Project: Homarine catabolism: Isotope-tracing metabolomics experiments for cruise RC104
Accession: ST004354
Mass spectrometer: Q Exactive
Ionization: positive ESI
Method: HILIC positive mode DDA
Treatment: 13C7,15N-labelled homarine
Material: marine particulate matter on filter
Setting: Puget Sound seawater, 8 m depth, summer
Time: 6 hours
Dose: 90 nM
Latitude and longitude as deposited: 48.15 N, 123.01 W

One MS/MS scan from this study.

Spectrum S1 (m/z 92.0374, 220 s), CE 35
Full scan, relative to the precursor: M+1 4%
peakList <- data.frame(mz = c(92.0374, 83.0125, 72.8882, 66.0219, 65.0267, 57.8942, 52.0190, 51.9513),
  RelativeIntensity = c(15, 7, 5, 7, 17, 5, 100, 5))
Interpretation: Neutral losses: HCN to 65.0267.
